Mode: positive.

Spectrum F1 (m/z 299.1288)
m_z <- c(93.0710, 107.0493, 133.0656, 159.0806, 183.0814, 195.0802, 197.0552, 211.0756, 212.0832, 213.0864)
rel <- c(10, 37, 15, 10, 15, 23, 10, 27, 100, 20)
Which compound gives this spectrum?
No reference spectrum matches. Candidate ion formulas, none certain: C18H19O4+ (67% of fragment height). Top candidate: [M+H]+ of C18H18O4. If C18H19O4+: assigned ions: 211.0756 C14H11O2+, 195.0802 C14H11O+, 183.0814 C13H11O+, 159.0806 C11H11O+, 133.0656 C9H9O+, 107.0493 C7H7O+, 93.0710 C7H9+. Observed at 4.7 min.

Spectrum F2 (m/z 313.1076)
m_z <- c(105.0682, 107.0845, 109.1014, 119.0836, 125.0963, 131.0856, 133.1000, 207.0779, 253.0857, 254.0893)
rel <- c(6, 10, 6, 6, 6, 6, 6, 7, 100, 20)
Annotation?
Best ion formula, uncertain: C18H17O5+. This scan alone may not settle the call. Confidence 0.78. Observed at 4.7 min.
Peaks:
131.0856 C10H11+
253.0857 C16H13O3+ (C2H4O2 lost)

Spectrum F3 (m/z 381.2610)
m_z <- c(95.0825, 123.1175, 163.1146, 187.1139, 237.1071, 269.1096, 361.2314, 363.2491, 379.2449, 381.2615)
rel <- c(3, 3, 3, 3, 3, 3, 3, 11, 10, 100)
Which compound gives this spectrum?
Best ion formula, uncertain: C20H38NaO5+. This scan alone may not settle the call. Observed at 4.8 min.

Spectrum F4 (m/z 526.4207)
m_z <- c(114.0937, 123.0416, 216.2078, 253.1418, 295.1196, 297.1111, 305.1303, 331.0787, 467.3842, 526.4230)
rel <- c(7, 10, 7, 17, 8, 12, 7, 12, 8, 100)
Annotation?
Best ion formula, uncertain: C29H56N3O5+. This scan alone may not settle the call. Observed at 4.8 min.

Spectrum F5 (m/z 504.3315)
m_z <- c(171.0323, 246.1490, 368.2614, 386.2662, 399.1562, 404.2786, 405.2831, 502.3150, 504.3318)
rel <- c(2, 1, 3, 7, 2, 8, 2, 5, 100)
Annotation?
Best ion formula, uncertain: C29H46NO6+. Observed at 4.9 min.

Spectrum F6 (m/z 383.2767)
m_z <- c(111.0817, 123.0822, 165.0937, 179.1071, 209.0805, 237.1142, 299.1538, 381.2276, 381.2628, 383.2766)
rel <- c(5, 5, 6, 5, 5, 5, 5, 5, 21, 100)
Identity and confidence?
Best ion formula, uncertain: C20H40NaO5+. This scan alone may not settle the call. Observed at 5.0 min.

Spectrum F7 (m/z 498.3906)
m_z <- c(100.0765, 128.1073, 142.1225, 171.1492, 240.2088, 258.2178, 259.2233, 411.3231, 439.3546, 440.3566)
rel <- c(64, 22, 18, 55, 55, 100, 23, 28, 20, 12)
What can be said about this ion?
Best ion formula, uncertain: C27H52N3O5+. Confidence 0.82. Observed at 5.2 min.
Peaks:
100.0765 C5H10NO+
128.1073 C7H14NO+
142.1225 C8H16NO+
171.1492 C9H19N2O+
258.2178 C13H28N3O2+
411.3231 C23H43N2O4+ (C4H9NO lost)
439.3546 C25H47N2O4+ (C2H5NO lost)

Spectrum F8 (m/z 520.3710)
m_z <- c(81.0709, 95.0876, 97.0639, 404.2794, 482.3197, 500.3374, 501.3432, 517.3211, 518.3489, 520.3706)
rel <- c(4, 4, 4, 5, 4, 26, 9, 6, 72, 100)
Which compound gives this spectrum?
Best ion formula, uncertain: C27H51N3NaO5+. This ion alone may not settle the call. Observed at 5.2 min.

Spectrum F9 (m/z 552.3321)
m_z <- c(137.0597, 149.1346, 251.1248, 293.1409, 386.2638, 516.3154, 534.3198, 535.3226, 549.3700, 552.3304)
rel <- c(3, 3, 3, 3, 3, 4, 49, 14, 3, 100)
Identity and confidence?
Best ion formula, uncertain: C31H47NNaO6+. This scan alone may not settle the call. Confidence 0.72. Observed at 5.2 min.
Peaks:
137.0597 C8H9O2+
534.3198 C31H45NNaO5+ (H2O lost)
552.3304 C31H47NNaO6+ precursor

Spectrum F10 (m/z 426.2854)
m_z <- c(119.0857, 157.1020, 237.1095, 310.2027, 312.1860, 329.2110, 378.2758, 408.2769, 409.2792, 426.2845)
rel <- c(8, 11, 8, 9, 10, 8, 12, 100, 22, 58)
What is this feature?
Likely formula C23H39NO6 ([M+H]+, ion C23H40NO6+). This scan alone may not settle the call. Confidence 0.75. Observed at 5.2 min.
Ranked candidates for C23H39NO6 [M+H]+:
Prostaglandin E2 serinol amide, CCCCCC(O)C=CC1C(O)CC(=O)C1CC=CCCCC(=O)NC(CO)CO 32%
not listed 68%
Peaks:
119.0857 C9H11+
157.1020 C12H13+
310.2027 C17H28NO4+
329.2110 C21H29O3+ (C2H11NO3 lost)
408.2769 C23H38NO5+ (H2O lost)
426.2845 C23H40NO6+ precursor

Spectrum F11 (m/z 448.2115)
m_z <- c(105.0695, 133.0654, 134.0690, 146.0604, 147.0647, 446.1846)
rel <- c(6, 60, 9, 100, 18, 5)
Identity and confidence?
Best ion formula, uncertain: C27H30NO5+. This scan alone may not settle the call. Confidence 0.78. Observed at 5.3 min.
Peaks:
105.0695 C8H9+
133.0654 C9H9O+
146.0604 C9H8NO+

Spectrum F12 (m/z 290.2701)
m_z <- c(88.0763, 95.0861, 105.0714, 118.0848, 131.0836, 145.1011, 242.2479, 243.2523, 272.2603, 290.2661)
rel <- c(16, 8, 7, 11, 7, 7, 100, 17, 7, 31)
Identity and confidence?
Likely formula C16H35NO3 ([M+H]+, ion C16H36NO3+). Class: Organonitrogen compounds. Confidence 0.79. Observed at 5.4 min.
Ranked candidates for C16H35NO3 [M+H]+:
N,N-bis(2-hydroxyethyl)dodecan-1-amine oxide, CCCCCCCCCCCC[N+]([O-])(CCO)CCO 46%
not listed 54%
Peaks:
88.0763 C4H10NO+
95.0861 C7H11+
242.2479 C15H32NO+ (CH4O2 lost)
290.2661 C16H36NO3+ precursor

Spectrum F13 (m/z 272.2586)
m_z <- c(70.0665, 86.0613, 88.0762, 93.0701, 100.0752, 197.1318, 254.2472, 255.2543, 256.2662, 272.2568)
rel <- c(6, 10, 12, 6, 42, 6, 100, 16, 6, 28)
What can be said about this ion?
Likely formula C16H33NO2 ([M+H]+, ion C16H34NO2+). Observed at 5.4 min.

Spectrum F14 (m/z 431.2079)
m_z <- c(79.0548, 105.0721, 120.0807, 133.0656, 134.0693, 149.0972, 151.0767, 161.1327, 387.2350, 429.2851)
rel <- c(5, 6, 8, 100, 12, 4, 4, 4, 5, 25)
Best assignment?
Best ion formula, uncertain: C24H31O7+. This scan alone may not settle the call. Confidence 0.81. Observed at 5.5 min.
Peaks:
79.0548 C6H7+
133.0656 C9H9O+
149.0972 C10H13O+
161.1327 C12H17+

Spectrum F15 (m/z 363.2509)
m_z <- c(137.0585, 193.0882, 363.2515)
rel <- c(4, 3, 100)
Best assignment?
Best ion formula, uncertain: C20H36NaO4+. This scan alone may not settle the call. Confidence 0.73. Observed at 5.6 min.
Peaks:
137.0585 C6H10NaO2+
363.2515 C20H36NaO4+ precursor

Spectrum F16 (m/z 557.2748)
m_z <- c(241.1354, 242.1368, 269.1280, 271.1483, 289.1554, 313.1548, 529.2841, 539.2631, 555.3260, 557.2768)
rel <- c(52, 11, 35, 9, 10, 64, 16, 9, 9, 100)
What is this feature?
Likely formula C32H36N4O5 ([M+H]+, ion C32H37N4O5+). Observed at 5.9 min.

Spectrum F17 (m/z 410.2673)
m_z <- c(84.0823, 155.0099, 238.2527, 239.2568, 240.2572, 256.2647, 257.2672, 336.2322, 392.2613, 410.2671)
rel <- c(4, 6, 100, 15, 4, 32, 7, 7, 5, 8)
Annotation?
Likely formula C19H40NO6P ([M+H]+, ion C19H41NO6P+). This scan alone may not settle the call. Confidence 0.75. Observed at 6.0 min.
Peaks:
155.0099 C3H8O5P+
238.2527 C16H32N+
256.2647 C16H34NO+
410.2671 C19H41NO6P+ precursor

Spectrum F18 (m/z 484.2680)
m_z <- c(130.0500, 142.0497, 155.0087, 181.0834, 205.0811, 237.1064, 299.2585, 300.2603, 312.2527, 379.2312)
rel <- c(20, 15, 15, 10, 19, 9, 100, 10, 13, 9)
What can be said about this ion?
A weak lead: LPS 15:0, C21H42NO9P, [M+H]+. Confidence 0.68. Observed at 6.0 min.
Peaks:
130.0500 C5H8NO3+
142.0497 C6H8NO3+
299.2585 C18H35O3+

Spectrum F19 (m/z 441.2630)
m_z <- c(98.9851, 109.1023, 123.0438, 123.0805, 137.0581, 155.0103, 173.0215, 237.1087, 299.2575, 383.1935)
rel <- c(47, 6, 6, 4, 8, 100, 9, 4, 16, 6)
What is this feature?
Best ion formula, uncertain: C20H42O8P+. Confidence 0.57. Observed at 6.2 min.
Peaks:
98.9851 H4O4P+
109.1023 C8H13+
123.0438 C7H7O2+
123.0805 C8H11O+
155.0103 C3H8O5P+
173.0215 C3H10O6P+

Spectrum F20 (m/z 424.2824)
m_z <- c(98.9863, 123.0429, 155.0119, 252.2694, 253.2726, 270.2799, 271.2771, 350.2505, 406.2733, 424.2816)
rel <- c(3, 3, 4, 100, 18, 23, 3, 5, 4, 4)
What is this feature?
Likely formula C20H42NO6P ([M+H]+, ion C20H43NO6P+). Class: Glycerophospholipids. Confidence 0.89. Observed at 6.3 min.
Peaks:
252.2694 C17H34N+
270.2799 C17H36NO+
406.2733 C20H41NO5P+ (H2O lost)
424.2816 C20H43NO6P+ precursor

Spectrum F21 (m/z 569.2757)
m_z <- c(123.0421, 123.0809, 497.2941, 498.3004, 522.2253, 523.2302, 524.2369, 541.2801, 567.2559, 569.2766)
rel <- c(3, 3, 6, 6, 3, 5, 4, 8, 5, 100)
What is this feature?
Best ion formula, uncertain: C33H37N4O5+. This scan alone may not settle the call. Observed at 6.3 min.

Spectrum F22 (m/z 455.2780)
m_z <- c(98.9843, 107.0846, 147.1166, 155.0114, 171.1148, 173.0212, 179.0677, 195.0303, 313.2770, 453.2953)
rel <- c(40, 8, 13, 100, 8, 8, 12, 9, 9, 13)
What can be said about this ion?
Best ion formula, uncertain: C21H44O8P+. Class: Glycerophospholipids. This scan alone may not settle the call. Confidence 0.73. Observed at 6.5 min.
Peaks:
98.9843 H4O4P+
147.1166 C11H15+
155.0114 C3H8O5P+
173.0212 C3H10O6P+

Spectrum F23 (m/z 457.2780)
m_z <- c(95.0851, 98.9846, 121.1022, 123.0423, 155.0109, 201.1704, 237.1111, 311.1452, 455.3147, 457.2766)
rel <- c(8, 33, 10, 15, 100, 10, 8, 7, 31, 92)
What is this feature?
[M+Na]+ of C22H42O8; best candidate, uncertain: Bis[2-(2-butoxyethoxy)ethyl] hexandioate, CCCCOCCOCCOC(=O)CCCCC(=O)OCCOCCOCCCC. This ion alone may not settle the call. Confidence 0.54. Observed at 6.6 min.
Peaks:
95.0851 C7H11+
121.1022 C9H13+
123.0423 C5H8NaO2+
237.1111 C11H18NaO4+

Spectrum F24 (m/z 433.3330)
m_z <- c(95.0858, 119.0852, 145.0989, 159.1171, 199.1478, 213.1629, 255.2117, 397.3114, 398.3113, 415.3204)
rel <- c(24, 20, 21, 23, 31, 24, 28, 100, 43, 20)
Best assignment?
[M+H-H2O]+ of C27H46O5; probably trihydroxycholestanoic acid, CC(CCCC(C)C1CCC2C3C(O)CC4CC(O)CCC4(C)C3CC(O)C12C)C(=O)O or a near isomer. Class: Steroids and steroid derivatives. Confidence 0.82. Observed at 6.6 min.
Ranked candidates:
trihydroxycholestanoic acid, CC(CCCC(C)C1CCC2C3C(O)CC4CC(O)CCC4(C)C3CC(O)C12C)C(=O)O as [M+H-H2O]+ 13%
3beta,7alpha-Dihydroxy-5-cholestenoate, CC(CCCC(C)C1CCC2C3C(O)C=C4CC(O)CCC4(C)C3CCC12C)C(=O)O as [M+H]+ 4%
3beta,4beta-dihydroxycholest-5-en-26-oate, CC(CCCC(C)C1CCC2C3CC=C4C(O)C(O)CCC4(C)C3CCC12C)C(=O)O as [M+H]+ 4%
not listed 79%
Peaks:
95.0858 C7H11+
119.0852 C9H11+
159.1171 C12H15+
199.1478 C15H19+
255.2117 C19H27+
397.3114 C27H41O2+ (2 H2O lost)
415.3204 C27H43O3+ (H2O lost)

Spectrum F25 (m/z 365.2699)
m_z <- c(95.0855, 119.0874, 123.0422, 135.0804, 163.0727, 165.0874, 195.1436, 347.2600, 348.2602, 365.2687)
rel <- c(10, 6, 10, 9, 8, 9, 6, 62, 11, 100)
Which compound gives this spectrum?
Best ion formula, uncertain: C22H37O4+. This scan alone may not settle the call. Confidence 0.73. Observed at 6.7 min.
Peaks:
95.0855 C7H11+
135.0804 C9H11O+
347.2600 C22H35O3+ (H2O lost)
365.2687 C22H37O4+ precursor

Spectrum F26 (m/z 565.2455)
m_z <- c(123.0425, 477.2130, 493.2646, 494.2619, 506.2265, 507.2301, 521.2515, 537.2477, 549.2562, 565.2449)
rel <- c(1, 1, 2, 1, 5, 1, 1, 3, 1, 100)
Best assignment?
Best ion formula, uncertain: C33H33N4O5+. This scan alone may not settle the call. Observed at 7.0 min.

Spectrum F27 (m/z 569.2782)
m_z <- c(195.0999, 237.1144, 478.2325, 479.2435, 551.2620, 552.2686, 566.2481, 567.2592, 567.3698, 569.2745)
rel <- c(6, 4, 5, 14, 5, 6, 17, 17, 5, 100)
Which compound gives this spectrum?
Best ion formula, uncertain: C33H37N4O5+. This scan alone may not settle the call. Observed at 7.1 min.

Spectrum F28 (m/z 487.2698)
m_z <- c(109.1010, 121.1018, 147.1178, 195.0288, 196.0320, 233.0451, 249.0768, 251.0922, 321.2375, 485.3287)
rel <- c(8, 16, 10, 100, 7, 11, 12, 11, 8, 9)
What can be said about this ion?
Likely formula C28H38O7 ([M+H]+, ion C28H39O7+). Confidence 0.80. Observed at 7.1 min.
Ranked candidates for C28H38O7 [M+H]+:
Macrocarpal N, CC(=O)CCC1C(C2C(=O)CCC2(C)C(CC(C)C)c2c(O)c(C=O)c(O)c(C=O)c2O)C1(C)C 44%
CC(=O)CCC1C(C2CC(C)(C(CC(C)C)c3c(O)c(C=O)c(O)c(C=O)c3O)CC2=O)C1(C)C 11%
not listed 45%
Peaks:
109.1010 C8H13+
121.1018 C9H13+
147.1178 C11H15+
195.0288 C9H7O5+
233.0451 C12H9O5+
249.0768 C13H13O5+
251.0922 C13H15O5+

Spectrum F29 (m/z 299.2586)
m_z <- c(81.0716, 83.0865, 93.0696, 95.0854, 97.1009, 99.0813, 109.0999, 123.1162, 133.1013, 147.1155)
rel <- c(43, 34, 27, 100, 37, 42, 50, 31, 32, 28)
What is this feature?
Likely formula C18H34O3 ([M+H]+, ion C18H35O3+). Confidence 0.82. Observed at 7.2 min.
Peaks:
83.0865 C6H11+
93.0696 C7H9+
95.0854 C7H11+
97.1009 C7H13+
99.0813 C6H11O+
123.1162 C9H15+
133.1013 C10H13+

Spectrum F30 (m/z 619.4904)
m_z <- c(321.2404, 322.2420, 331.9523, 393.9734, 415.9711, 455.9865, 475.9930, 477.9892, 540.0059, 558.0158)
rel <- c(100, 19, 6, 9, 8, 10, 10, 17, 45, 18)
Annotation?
Ion formula C36H68NaO6+; adduct and structure open. Much of the strong signal is not assigned to this ion. Observed at 7.2 min.

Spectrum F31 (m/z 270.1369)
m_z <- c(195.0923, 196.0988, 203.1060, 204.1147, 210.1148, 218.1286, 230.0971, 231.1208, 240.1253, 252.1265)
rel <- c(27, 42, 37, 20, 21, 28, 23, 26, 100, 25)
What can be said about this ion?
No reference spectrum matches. No confident formula. Neutral losses: H2O to 252.1265, C2H4O2 to 210.1148. Observed at 7.9 min.

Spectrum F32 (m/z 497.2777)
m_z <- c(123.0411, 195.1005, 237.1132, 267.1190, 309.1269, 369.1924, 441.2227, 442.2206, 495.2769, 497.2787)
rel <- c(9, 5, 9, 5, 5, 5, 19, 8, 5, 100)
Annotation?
Best ion formula, uncertain: C24H41N4O5S+. This scan alone may not settle the call. Observed at 8.0 min.

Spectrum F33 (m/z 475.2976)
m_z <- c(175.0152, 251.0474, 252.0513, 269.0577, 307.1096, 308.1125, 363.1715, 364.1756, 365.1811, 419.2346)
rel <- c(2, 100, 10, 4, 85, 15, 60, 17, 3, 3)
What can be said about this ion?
Likely formula C28H43O4P ([M+H]+, ion C28H44O4P+). Class: Organic phosphoric acids and derivatives. Confidence 0.90. Observed at 8.0 min.
Ranked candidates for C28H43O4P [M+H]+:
bis(2,4-ditert-butylphenyl) hydrogen phosphate, CC(C)(C)c1ccc(OP(=O)(O)Oc2ccc(C(C)(C)C)cc2C(C)(C)C)c(C(C)(C)C)c1 30%
bis(2,6-ditert-butylphenyl) hydrogen phosphate, CC(C)(C)c1cccc(C(C)(C)C)c1OP(=O)(O)Oc1c(C(C)(C)C)cccc1C(C)(C)C 7%
CC(C)(C)CC(C)(C)c1ccc(OP(=O)(O)Oc2ccc(C(C)(C)CC(C)(C)C)cc2)cc1 4%
bis(3,5-ditert-butylphenyl) hydrogen phosphate, CC(C)(C)c1cc(OP(=O)(O)Oc2cc(C(C)(C)C)cc(C(C)(C)C)c2)cc(C(C)(C)C)c1 3%
not listed 56%
Peaks:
251.0474 C12H12O4P+
307.1096 C16H20O4P+
363.1715 C20H28O4P+

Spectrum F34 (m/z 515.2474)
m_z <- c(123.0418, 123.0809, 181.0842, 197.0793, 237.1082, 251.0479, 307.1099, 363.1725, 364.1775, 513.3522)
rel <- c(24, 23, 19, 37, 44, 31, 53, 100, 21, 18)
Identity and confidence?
Best ion formula, uncertain: C21H35N6O9+. The call may need more than this one scan. Confidence 0.67. Observed at 8.0 min.
Peaks:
123.0809 C8H11O+
181.0842 C6H9N6O+
197.0793 C6H9N6O2+
237.1082 C8H17N2O6+

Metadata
Organism or sample type: Ceratotherium simum simum
MS platform: maXis
Study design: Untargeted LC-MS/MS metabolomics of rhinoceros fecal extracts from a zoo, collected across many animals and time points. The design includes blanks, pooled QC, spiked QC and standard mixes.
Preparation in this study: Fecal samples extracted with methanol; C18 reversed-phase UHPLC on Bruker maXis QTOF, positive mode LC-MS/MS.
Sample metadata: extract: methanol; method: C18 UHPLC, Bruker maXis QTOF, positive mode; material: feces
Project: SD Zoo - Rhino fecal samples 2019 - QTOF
Tags: rhino, transition, fecal metabolome
